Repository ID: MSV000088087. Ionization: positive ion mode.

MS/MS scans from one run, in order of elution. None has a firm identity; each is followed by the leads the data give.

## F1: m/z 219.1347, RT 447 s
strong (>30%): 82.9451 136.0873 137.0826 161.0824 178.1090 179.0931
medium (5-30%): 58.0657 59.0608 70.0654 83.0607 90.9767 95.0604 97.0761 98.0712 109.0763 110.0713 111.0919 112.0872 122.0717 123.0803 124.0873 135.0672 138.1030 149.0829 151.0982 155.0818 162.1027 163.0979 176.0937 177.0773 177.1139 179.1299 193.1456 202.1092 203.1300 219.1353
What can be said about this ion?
Ion formula C10H15N6+; adduct and structure open. Estimated probability 0.97.
Peaks:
- 58.0657 C3H8N+
- 59.0608 C2H7N2+
- 70.0654 C4H8N+
- 83.0607 C4H7N2+
- 95.0604 C5H7N2+
- 97.0761 C5H9N2+
- 98.0712 C4H8N3+
- 109.0763 C6H9N2+
- 110.0713 C5H8N3+
- 111.0919 C6H11N2+
- 112.0872 C5H10N3+
- 122.0717 C6H8N3+ (loss of C4H7N3)
- 124.0873 C6H10N3+ (loss of C4H5N3)
- 135.0672 C6H7N4+ (loss of C4H8N2)
- 136.0873 C7H10N3+ (loss of C3H5N3)
- 137.0826 C6H9N4+ (loss of C4H6N2)
- 138.1030 C7H12N3+ (loss of C3H3N3)
- 149.0829 C7H9N4+ (loss of C3H6N2)
- 151.0982 C7H11N4+ (loss of C3H4N2)
- 161.0824 C8H9N4+ (loss of C2H6N2)
- 162.1027 C9H12N3+ (loss of CH3N3)
- 163.0979 C8H11N4+ (loss of C2H4N2)
- 176.0937 C8H10N5+ (loss of C2H5N)
- 178.1090 C8H12N5+ (loss of C2H3N)
- 179.1299 C9H15N4+ (loss of CN2)
- 202.1092 C10H12N5+ (loss of NH3)
- 219.1353 precursor

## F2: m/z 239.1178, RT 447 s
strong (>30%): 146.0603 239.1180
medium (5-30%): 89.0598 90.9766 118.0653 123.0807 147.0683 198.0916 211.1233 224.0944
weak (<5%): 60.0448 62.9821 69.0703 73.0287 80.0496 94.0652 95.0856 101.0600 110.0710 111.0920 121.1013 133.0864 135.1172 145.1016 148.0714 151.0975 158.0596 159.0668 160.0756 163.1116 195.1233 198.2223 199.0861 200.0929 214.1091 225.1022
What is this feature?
Likely formula C15H14N2O ([M+H]+, ion C15H15N2O+). A better scan would help confirm this. Estimated probability 0.71.
Peaks:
- 60.0448 C2H6NO+
- 69.0703 C5H9+
- 80.0496 C5H6N+
- 94.0652 C6H8N+
- 95.0856 C7H11+
- 118.0653 C8H8N+
- 123.0807 C8H11O+
- 145.1016 C11H13+ (loss of C4H2N2O)
- 146.0603 C9H8NO+ (loss of C6H7N)
- 147.0683 C9H9NO+•
- 158.0596 C10H8NO+ (loss of C5H7N)
- 160.0756 C10H10NO+ (loss of C5H5N)
- 198.0916 C13H12NO+ (loss of C2H3N)
- 199.0861 C12H11N2O+ (loss of C3H4)
- 211.1233 C14H15N2+ (loss of CO)
- 224.0944 C14H12N2O+•
- 225.1022 C14H13N2O+ (loss of CH2)
- 239.1180 precursor

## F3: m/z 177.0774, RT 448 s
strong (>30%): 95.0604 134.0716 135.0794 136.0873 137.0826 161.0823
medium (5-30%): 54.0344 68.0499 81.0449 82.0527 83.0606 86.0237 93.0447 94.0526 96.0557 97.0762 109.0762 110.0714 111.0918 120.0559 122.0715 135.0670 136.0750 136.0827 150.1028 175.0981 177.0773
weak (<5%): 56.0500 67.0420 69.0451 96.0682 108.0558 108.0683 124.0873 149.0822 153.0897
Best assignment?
Best ion formula, uncertain: C8H9N4O+. Estimated probability 0.85.
Peaks:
- 54.0344 C3H4N+
- 68.0499 C4H6N+
- 69.0451 C3H5N2+
- 81.0449 C4H5N2+ (loss of C4H4N2O)
- 83.0606 C4H7N2+ (loss of C4H2N2O)
- 93.0447 C5H5N2+ (loss of C3H4N2O)
- 94.0526 C5H6N2+•
- 95.0604 C5H7N2+ (loss of C3H2N2O)
- 96.0557 C4H6N3+ (loss of C4H3NO)
- 108.0558 C5H6N3+ (loss of C3H3NO)
- 109.0762 C6H9N2+ (loss of C2N2O)
- 110.0714 C5H8N3+ (loss of C3HNO)
- 120.0559 C6H6N3+ (loss of C2H3NO)
- 122.0715 C6H8N3+ (loss of C2HNO)
- 134.0716 C7H8N3+ (loss of HNCO)
- 135.0670 C6H7N4+ (loss of C2H2O)
- 135.0794 C7H9N3+•
- 177.0773 precursor

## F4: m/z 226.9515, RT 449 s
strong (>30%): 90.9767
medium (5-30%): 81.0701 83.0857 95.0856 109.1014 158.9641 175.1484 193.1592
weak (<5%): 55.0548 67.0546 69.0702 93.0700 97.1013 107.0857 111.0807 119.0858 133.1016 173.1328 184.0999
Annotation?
Likely salt cluster ion: C3H3O6Na4+. Estimated probability 0.97.

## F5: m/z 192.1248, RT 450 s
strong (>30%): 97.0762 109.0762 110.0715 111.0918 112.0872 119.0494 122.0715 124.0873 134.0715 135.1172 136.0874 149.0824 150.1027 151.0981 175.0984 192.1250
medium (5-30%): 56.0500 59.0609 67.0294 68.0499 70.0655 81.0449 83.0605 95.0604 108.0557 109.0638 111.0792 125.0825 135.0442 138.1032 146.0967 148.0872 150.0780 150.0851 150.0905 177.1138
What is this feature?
Best ion formula, uncertain: C9H14N5+. Estimated probability 0.88.
Peaks:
- 56.0500 C3H6N+
- 59.0609 C2H7N2+
- 67.0294 C3H3N2+
- 68.0499 C4H6N+
- 70.0655 C4H8N+
- 81.0449 C4H5N2+
- 83.0605 C4H7N2+
- 95.0604 C5H7N2+ (loss of C4H7N3)
- 97.0762 C5H9N2+ (loss of C4H5N3)
- 108.0557 C5H6N3+ (loss of C4H8N2)
- 109.0638 C5H7N3+•
- 109.0762 C6H9N2+ (loss of C3H5N3)
- 110.0715 C5H8N3+ (loss of C4H6N2)
- 111.0918 C6H11N2+ (loss of C3H3N3)
- 112.0872 C5H10N3+ (loss of C4H4N2)
- 122.0715 C6H8N3+ (loss of C3H6N2)
- 124.0873 C6H10N3+ (loss of C3H4N2)
- 125.0825 C5H9N4+ (loss of C4H5N)
- 134.0715 C7H8N3+ (loss of C2H6N2)
- 136.0874 C7H10N3+ (loss of C2H4N2)
- 138.1032 C7H12N3+ (loss of C2H2N2)
- 148.0872 C8H10N3+ (loss of CH4N2)
- 149.0824 C7H9N4+ (loss of C2H5N)
- 150.0780 C6H8N5+ (loss of C3H6)
- 150.0905 C7H10N4+•
- 150.1027 C8H12N3+ (loss of CH2N2)
- 151.0981 C7H11N4+ (loss of C2H3N)
- 175.0984 C9H11N4+ (loss of NH3)
- 192.1250 precursor

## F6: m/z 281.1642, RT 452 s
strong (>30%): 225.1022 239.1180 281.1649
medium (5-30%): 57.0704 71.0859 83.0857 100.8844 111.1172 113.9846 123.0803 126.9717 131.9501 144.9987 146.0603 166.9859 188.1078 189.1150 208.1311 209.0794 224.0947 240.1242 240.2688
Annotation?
Losses from the precursor: C3H6 to 239.1180, C4H8 to 225.1022. Small ions: 123.0803 C8H11O+, 111.1172 C8H15+, 83.0857 C6H11+, 71.0859 C5H11+, 57.0704 C4H9+. Candidate ion formulas, none certain: C18H21N2O+ (60% of fragment height).

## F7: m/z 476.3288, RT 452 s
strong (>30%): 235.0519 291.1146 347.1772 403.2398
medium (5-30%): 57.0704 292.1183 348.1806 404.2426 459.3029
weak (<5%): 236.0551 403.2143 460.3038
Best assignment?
[M+NH4]+ of C28H43O3P; best candidate, uncertain: bis(2,4-ditert-butylphenyl) hydrogen phosphite, CC(C)(C)c1ccc(OP(O)Oc2ccc(C(C)(C)C)cc2C(C)(C)C)c(C(C)(C)C)c1. Estimated probability 0.59.
Possible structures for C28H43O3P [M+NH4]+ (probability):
- 0.59 bis(2,4-ditert-butylphenyl) hydrogen phosphite, CC(C)(C)c1ccc(OP(O)Oc2ccc(C(C)(C)C)cc2C(C)(C)C)c(C(C)(C)C)c1
- 0.41 other
Peaks:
- 57.0704 C4H9+
- 235.0519 C12H12O3P+
- 291.1146 C16H20O3P+
- 347.1772 C20H28O3P+
- 403.2398 C24H36O3P+ (loss of C4H11N)
- 459.3029 C28H44O3P+ (loss of NH3)

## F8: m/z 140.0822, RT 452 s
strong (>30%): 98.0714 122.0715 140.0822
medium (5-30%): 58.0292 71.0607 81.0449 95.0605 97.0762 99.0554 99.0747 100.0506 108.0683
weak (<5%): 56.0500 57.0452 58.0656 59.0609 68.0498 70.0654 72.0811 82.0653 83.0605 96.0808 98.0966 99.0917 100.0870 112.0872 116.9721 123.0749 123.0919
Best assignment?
Likely formula C6H9N3O ([M+H]+, ion C6H10N3O+). Estimated probability 0.84.
Peaks:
- 56.0500 C3H6N+ (loss of C3H4N2O)
- 58.0292 C2H4NO+ (loss of C4H6N2)
- 58.0656 C3H8N+ (loss of C3H2N2O)
- 59.0609 C2H7N2+ (loss of C4H3NO)
- 71.0607 C3H7N2+ (loss of C3H3NO)
- 81.0449 C4H5N2+ (loss of C2H5NO)
- 95.0605 C5H7N2+ (loss of CH3NO)
- 97.0762 C5H9N2+ (loss of HNCO)
- 98.0714 C4H8N3+ (loss of C2H2O)
- 99.0554 C4H7N2O+ (loss of C2H3N)
- 100.0506 C3H6N3O+ (loss of C3H4)
- 122.0715 C6H8N3+ (loss of H2O)
- 140.0822 precursor

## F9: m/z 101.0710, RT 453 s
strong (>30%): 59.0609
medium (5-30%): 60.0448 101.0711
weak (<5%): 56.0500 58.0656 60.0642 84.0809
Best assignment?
Likely formula C4H8N2O ([M+H]+, ion C4H9N2O+). Estimated probability 0.80.
Peaks:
- 59.0609 C2H7N2+ (loss of C2H2O)
- 60.0448 C2H6NO+ (loss of C2H3N)
- 101.0711 precursor

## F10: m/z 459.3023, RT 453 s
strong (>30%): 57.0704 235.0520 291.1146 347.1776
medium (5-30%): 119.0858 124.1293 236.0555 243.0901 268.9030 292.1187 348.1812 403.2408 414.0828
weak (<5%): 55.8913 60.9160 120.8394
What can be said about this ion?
Likely formula C28H43O3P ([M+H]+, ion C28H44O3P+). Estimated probability 0.89.
Possible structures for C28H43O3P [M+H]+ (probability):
- 0.49 bis(2,4-ditert-butylphenyl) hydrogen phosphite, CC(C)(C)c1ccc(OP(O)Oc2ccc(C(C)(C)C)cc2C(C)(C)C)c(C(C)(C)C)c1
- 0.03 bis(3,5-ditert-butylphenyl) hydrogen phosphite, CC(C)(C)c1cc(OP(O)Oc2cc(C(C)(C)C)cc(C(C)(C)C)c2)cc(C(C)(C)C)c1
- 0.03 bis(3,4-ditert-butylphenyl) hydrogen phosphite, CC(C)(C)c1ccc(OP(O)Oc2ccc(C(C)(C)C)c(C(C)(C)C)c2)cc1C(C)(C)C
- 0.45 other
Peaks:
- 57.0704 C4H9+
- 119.0858 C9H11+
- 235.0520 C12H12O3P+
- 291.1146 C16H20O3P+
- 347.1776 C20H28O3P+
- 403.2408 C24H36O3P+ (loss of C4H8)

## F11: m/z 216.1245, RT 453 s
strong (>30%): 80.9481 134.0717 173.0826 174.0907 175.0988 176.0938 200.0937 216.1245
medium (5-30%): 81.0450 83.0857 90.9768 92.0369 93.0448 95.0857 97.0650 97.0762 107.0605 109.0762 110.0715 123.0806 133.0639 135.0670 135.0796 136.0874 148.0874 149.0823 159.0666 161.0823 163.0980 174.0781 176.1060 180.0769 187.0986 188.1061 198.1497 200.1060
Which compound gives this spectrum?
Best ion formula, uncertain: C11H14N5+. The call may need more than this one scan. Estimated probability 0.80.
Peaks:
- 81.0450 C4H5N2+
- 83.0857 C6H11+
- 93.0448 C5H5N2+
- 95.0857 C7H11+
- 97.0762 C5H9N2+
- 107.0605 C6H7N2+
- 109.0762 C6H9N2+
- 110.0715 C5H8N3+
- 133.0639 C7H7N3+•
- 134.0717 C7H8N3+ (loss of C4H6N2)
- 135.0670 C6H7N4+ (loss of C5H7N)
- 135.0796 C7H9N3+•
- 136.0874 C7H10N3+ (loss of C4H4N2)
- 148.0874 C8H10N3+ (loss of C3H4N2)
- 149.0823 C7H9N4+ (loss of C4H5N)
- 159.0666 C8H7N4+ (loss of C3H7N)
- 161.0823 C8H9N4+ (loss of C3H5N)
- 163.0980 C8H11N4+ (loss of C3H3N)
- 173.0826 C9H9N4+ (loss of C2H5N)
- 174.0781 C8H8N5+ (loss of C3H6)
- 174.0907 C9H10N4+•
- 175.0988 C9H11N4+ (loss of C2H3N)
- 176.0938 C8H10N5+ (loss of C3H4)
- 176.1060 C9H12N4+•
- 187.0986 C10H11N4+ (loss of CH3N)
- 188.1061 C10H12N4+•
- 200.0937 C10H10N5+ (loss of CH4)
- 200.1060 C11H12N4+•
- 216.1245 precursor

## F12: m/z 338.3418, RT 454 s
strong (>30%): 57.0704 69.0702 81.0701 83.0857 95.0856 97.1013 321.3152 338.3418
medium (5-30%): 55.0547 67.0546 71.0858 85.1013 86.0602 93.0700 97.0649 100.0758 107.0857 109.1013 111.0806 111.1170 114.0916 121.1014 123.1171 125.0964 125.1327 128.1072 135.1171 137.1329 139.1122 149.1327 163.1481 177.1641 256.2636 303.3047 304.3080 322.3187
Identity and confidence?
Likely formula C22H43NO ([M+H]+, ion C22H44NO+). Likely class: Fatty Acyls. Estimated probability 0.95.
Peaks:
- 55.0547 C4H7+
- 57.0704 C4H9+
- 67.0546 C5H7+
- 69.0702 C5H9+
- 71.0858 C5H11+
- 81.0701 C6H9+
- 83.0857 C6H11+
- 85.1013 C6H13+
- 86.0602 C4H8NO+
- 93.0700 C7H9+
- 95.0856 C7H11+
- 97.0649 C6H9O+
- 97.1013 C7H13+
- 100.0758 C5H10NO+
- 107.0857 C8H11+
- 109.1013 C8H13+
- 111.0806 C7H11O+
- 111.1170 C8H15+
- 114.0916 C6H12NO+
- 121.1014 C9H13+
- 123.1171 C9H15+
- 125.0964 C8H13O+
- 125.1327 C9H17+
- 128.1072 C7H14NO+
- 135.1171 C10H15+
- 137.1329 C10H17+
- 139.1122 C9H15O+
- 149.1327 C11H17+
- 163.1481 C12H19+
- 177.1641 C13H21+
- 256.2636 C16H34NO+ (loss of C6H10)
- 303.3047 C22H39+ (loss of H2O + NH3)
- 321.3152 C22H41O+ (loss of NH3)
- 338.3418 precursor

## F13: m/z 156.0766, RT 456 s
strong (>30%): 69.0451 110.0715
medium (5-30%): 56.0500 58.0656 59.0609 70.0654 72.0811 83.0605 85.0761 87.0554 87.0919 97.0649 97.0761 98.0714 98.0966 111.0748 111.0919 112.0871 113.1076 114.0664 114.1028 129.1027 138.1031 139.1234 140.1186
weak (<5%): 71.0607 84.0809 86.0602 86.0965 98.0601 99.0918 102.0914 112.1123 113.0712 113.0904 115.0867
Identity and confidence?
[M+H]+ of C6H9N3O2; best candidate, uncertain: histidine, NC(Cc1c[nH]cn1)C(=O)O. Estimated probability 0.63.
Possible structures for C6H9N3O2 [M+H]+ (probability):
- 0.63 histidine, NC(Cc1c[nH]cn1)C(=O)O
- 0.37 other
Peaks:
- 56.0500 C3H6N+
- 58.0656 C3H8N+ (loss of C3H2N2O2)
- 59.0609 C2H7N2+ (loss of C4H3NO2)
- 69.0451 C3H5N2+ (loss of C3H5NO2)
- 70.0654 C4H8N+ (loss of C2H2N2O2)
- 71.0607 C3H7N2+ (loss of C3H3NO2)
- 72.0811 C4H10N+ (loss of C2N2O2)
- 83.0605 C4H7N2+ (loss of C2H3NO2)
- 85.0761 C4H9N2+ (loss of C2HNO2)
- 86.0602 C4H8NO+ (loss of C2H2N2O)
- 87.0554 C3H7N2O+ (loss of C3H3NO)
- 97.0761 C5H9N2+ (loss of CHNO2)
- 98.0714 C4H8N3+ (loss of C2H2O2)
- 110.0715 C5H8N3+ (loss of CH2O2)
- 112.0871 C5H10N3+ (loss of CO2)
- 114.0664 C4H8N3O+ (loss of C2H2O)

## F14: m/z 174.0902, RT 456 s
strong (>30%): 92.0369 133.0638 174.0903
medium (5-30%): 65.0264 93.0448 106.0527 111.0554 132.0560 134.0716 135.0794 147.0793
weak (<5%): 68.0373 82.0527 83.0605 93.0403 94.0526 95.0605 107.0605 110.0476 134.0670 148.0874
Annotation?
Losses from the precursor: HCN to 147.0793. Small ions: 134.0716 C7H8N3+, 132.0560 C7H6N3+.

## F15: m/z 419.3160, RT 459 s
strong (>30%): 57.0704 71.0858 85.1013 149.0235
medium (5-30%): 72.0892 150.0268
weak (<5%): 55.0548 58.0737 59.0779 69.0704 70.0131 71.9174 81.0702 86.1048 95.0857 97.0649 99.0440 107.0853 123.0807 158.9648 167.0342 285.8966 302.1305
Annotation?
Candidate ion formulas, none certain: C26H43O4+ (77% of fragment height). If C26H43O4+: main product ions: 167.0342 C8H7O4+, 149.0235 C8H5O3+, 97.0649 C6H9O+, 85.1013 C6H13+, 71.0858 C5H11+, 57.0704 C4H9+.

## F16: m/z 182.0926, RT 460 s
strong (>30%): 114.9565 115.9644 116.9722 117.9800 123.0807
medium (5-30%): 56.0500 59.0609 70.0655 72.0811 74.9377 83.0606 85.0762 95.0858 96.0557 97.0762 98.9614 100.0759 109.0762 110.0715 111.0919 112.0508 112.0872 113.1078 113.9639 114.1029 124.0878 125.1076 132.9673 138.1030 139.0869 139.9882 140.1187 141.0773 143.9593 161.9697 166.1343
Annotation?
Best ion formula, uncertain: C8H12N3O2+. This ion alone may not settle the call. Much of the strong signal is not assigned to this ion.
